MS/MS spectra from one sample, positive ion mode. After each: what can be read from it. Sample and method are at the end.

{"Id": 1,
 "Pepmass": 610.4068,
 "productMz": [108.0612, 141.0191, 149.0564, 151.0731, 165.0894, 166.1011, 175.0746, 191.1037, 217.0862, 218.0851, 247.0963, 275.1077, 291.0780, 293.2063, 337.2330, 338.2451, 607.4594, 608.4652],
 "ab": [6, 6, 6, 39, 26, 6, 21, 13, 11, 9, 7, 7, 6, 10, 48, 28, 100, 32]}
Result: Ion formula probably C32H56N3O8+. This scan alone may not settle the call. Eluted at 452 s.
Peak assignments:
338.2451: C20H34O4+•
337.2330: C15H33N2O6+
293.2063: C13H29N2O5+
247.0963: C14H15O4+
217.0862: C13H13O3+
175.0746: C11H11O2+
165.0894: C8H11N3O+•
151.0731: C7H9N3O+•

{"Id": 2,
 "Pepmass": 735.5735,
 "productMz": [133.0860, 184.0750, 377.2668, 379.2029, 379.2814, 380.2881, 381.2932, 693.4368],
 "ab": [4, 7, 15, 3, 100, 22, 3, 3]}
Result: Ion formula probably C42H80NaO8+. Eluted at 500 s.
Peak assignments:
379.2814: C21H40NaO4+

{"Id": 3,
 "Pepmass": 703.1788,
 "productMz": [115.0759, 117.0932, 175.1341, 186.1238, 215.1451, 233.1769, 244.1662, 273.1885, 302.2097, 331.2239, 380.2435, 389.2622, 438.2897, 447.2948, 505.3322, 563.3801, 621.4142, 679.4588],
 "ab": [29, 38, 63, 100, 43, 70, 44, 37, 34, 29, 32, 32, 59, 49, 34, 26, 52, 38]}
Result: Fragments with one fitting formula: 115.0759 C6H11O2+. No formula scored well. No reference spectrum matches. Eluted at 765 s.

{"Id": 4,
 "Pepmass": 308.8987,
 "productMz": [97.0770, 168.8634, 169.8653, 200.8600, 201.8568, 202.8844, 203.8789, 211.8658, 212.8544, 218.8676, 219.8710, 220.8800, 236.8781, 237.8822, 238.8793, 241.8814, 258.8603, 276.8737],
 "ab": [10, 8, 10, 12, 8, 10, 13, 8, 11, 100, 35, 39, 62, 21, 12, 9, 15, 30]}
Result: Likely inorganic or metal-containing ion. Eluted at 806 s.

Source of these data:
Source: Mus musculus
Instrument: maXis
Preparation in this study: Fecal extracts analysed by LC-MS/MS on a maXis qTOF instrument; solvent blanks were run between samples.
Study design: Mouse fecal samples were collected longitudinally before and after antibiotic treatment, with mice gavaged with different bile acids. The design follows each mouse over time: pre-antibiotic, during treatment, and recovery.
Time: 48 hours
Treatment: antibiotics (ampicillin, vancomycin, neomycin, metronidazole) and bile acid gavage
Material: feces
Method: maXis qTOF, LC-MS/MS
Study: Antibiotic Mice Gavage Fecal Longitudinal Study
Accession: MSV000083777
